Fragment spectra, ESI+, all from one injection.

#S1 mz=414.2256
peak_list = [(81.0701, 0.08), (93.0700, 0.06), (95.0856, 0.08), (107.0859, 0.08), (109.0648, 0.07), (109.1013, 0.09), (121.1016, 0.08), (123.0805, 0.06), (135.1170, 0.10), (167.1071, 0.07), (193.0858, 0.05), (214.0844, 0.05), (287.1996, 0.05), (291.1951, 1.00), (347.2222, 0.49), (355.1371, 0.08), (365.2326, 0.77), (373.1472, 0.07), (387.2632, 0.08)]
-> By mass alone: 167.1071 C10H15O2+, 135.1170 C10H15+, 123.0805 C8H11O+, 121.1016 C9H13+, 109.1013 C8H13+, 109.0648 C7H9O+, 107.0859 C8H11+, 95.0856 C7H11+, 93.0700 C7H9+, 81.0701 C6H9+. Tentative formulas, best first: C17H37NO8P+ (score 0.41, explains 85%). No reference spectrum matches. tR 10.1 min.

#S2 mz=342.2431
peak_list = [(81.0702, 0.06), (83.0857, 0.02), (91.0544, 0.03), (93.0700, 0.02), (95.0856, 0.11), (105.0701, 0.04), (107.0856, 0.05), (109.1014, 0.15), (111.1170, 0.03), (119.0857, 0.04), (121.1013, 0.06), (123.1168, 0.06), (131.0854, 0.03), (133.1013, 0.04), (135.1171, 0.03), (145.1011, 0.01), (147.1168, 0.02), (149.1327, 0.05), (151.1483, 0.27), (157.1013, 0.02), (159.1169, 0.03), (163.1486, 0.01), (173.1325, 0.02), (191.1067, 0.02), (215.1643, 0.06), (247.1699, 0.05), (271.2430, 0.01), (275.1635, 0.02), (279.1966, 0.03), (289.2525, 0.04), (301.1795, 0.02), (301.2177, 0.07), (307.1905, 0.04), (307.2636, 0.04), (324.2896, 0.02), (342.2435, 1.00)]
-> Ion formula probably C22H32NO2+. tR 10.2 min.
Peaks:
81.0702: C6H9+
83.0857: C6H11+
91.0544: C7H7+
93.0700: C7H9+
95.0856: C7H11+
105.0701: C8H9+
107.0856: C8H11+
109.1014: C8H13+
111.1170: C8H15+
119.0857: C9H11+
121.1013: C9H13+
123.1168: C9H15+
131.0854: C10H11+
133.1013: C10H13+
135.1171: C10H15+
145.1011: C11H13+ loss of C11H19NO2
147.1168: C11H15+ loss of C11H17NO2
149.1327: C11H17+ loss of C11H15NO2
151.1483: C11H19+ loss of C11H13NO2
157.1013: C12H13+ loss of C10H19NO2
159.1169: C12H15+ loss of C10H17NO2
163.1486: C12H19+ loss of C10H13NO2
173.1325: C13H17+ loss of C9H15NO2
191.1067: C12H15O2+ loss of C10H17N
247.1699: C16H23O2+ loss of C6H9N
271.2430: C20H31+ loss of C2HNO2
301.2177: C20H29O2+ loss of C2H3N
342.2435: C22H32NO2+ (precursor)

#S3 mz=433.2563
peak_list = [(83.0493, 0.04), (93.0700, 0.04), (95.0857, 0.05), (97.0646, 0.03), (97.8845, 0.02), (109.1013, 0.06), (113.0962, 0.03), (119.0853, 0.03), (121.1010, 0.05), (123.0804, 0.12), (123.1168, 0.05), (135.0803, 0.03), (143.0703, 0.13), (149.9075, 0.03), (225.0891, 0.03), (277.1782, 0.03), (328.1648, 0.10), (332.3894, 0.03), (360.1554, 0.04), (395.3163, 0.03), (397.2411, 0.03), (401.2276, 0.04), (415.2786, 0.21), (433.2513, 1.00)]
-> By mass alone: 143.0703 C7H11O3+, 123.1168 C9H15+, 123.0804 C8H11O+, 121.1010 C9H13+, 119.0853 C9H11+, 113.0962 C7H13O+, 109.1013 C8H13+, 95.0857 C7H11+, 93.0700 C7H9+, 83.0493 C5H7O+. No formula scored well. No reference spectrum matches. tR 10.8 min.

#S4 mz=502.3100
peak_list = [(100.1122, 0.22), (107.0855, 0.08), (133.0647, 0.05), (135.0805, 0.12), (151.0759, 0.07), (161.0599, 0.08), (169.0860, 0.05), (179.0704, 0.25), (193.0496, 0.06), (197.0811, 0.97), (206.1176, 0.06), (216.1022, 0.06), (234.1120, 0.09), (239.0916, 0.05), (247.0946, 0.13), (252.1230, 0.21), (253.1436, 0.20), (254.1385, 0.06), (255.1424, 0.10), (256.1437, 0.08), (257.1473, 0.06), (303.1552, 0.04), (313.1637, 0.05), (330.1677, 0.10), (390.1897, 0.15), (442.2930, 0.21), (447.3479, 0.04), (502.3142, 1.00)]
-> By mass alone: 151.0759 C9H11O2+, 135.0805 C9H11O+, 107.0855 C8H11+, 100.1122 C6H14N+. No formula scored well. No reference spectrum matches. tR 11.1 min.

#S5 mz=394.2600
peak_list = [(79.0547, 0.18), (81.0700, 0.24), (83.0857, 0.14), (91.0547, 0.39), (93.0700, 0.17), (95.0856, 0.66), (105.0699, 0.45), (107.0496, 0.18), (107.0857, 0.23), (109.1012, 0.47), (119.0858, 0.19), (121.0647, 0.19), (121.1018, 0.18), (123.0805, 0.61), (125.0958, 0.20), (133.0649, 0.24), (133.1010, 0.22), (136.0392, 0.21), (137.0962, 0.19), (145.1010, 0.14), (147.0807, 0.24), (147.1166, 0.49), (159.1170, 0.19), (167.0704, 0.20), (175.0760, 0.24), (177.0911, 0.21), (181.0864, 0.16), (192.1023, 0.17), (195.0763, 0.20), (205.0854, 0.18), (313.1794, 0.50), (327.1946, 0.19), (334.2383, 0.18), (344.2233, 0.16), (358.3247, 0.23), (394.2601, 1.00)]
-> Ion formula probably C22H36NO5+. tR 10.5 min.
Peaks:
79.0547: C6H7+
81.0700: C6H9+
83.0857: C6H11+
91.0547: C7H7+
93.0700: C7H9+
95.0856: C7H11+
105.0699: C8H9+
107.0496: C7H7O+
107.0857: C8H11+
109.1012: C8H13+
119.0858: C9H11+
121.0647: C8H9O+
121.1018: C9H13+
123.0805: C8H11O+
125.0958: C8H13O+
133.0649: C9H9O+
133.1010: C10H13+
136.0392: C7H6NO2+
137.0962: C9H13O+
145.1010: C11H13+
147.0807: C10H11O+
147.1166: C11H15+
159.1170: C12H15+
167.0704: C9H11O3+
175.0760: C11H11O2+
177.0911: C11H13O2+
181.0864: C10H13O3+
192.1023: C11H14NO2+
205.0854: C12H13O3+ loss of C10H23NO2
313.1794: C20H25O3+ loss of C2H11NO2
327.1946: C21H27O3+ loss of CH9NO2
334.2383: C20H32NO3+ loss of C2H4O2
344.2233: C21H30NO3+ loss of CH6O2
394.2601: C22H36NO5+ (precursor)

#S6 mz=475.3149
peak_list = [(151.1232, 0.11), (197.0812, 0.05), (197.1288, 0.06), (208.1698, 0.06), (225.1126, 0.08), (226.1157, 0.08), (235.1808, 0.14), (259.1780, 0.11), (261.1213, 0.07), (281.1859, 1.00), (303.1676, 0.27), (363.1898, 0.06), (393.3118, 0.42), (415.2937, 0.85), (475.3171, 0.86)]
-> Ion formula probably C25H44N2NaO5+. tR 10.9 min.
Peaks:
151.1232: C9H15N2+
197.0812: C10H13O4+
197.1288: C10H17N2O2+
208.1698: C13H22NO+
225.1126: C12H17O4+
235.1808: C14H23N2O+
259.1780: C14H24N2NaO+
261.1213: C12H18N2NaO3+
281.1859: C15H25N2O3+ loss of C10H19NaO2
303.1676: C15H24N2NaO3+ loss of C10H20O2
363.1898: C17H28N2NaO5+ loss of C8H16
393.3118: C23H41N2O3+ loss of C2H3NaO2
415.2937: C23H40N2NaO3+ loss of C2H4O2
475.3171: C25H44N2NaO5+ (precursor)

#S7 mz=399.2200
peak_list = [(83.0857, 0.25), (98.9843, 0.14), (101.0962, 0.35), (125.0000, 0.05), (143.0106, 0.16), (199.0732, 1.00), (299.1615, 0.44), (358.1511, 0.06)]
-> By mass alone: 101.0962 C6H13O+, 83.0857 C6H11+. No formula scored well. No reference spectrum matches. tR 10.4 min.

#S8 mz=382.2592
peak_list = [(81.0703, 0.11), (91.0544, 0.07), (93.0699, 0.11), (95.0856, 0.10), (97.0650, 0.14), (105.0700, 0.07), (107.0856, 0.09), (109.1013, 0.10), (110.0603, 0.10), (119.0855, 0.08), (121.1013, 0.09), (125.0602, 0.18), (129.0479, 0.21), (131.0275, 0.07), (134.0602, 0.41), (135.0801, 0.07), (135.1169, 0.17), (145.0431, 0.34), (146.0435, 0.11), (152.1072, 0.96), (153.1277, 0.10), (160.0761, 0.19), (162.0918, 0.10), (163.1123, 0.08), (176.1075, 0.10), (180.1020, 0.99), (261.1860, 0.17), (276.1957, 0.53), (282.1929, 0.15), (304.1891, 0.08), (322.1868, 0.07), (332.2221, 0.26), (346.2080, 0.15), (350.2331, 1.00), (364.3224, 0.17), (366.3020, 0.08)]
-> Ion formula probably C21H36NO5+. tR 10.2 min.
Peaks:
81.0703: C6H9+
91.0544: C7H7+
93.0699: C7H9+
95.0856: C7H11+
97.0650: C6H9O+
105.0700: C8H9+
107.0856: C8H11+
109.1013: C8H13+
119.0855: C9H11+
121.1013: C9H13+
125.0602: C7H9O2+
135.0801: C9H11O+
135.1169: C10H15+
152.1072: C9H14NO+
153.1277: C10H17O+
160.0761: C10H10NO+
162.0918: C10H12NO+
163.1123: C11H15O+
176.1075: C11H14NO+
180.1020: C10H14NO2+
261.1860: C17H25O2+ loss of C4H11NO3
276.1957: C17H26NO2+ loss of C4H10O3
332.2221: C20H30NO3+ loss of CH6O2
350.2331: C20H32NO4+ loss of CH4O

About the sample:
Organism: Pseudo-nitzschia delicatissima
Mass spectrometer: Q-Exactive
Material: culture dissolved organic matter
Extract: filtered (DOM)
Dataset: Pseudonitzschia Metabolomes
Keywords: Pseudonitzschia, DOM, Non-targted metabolomics
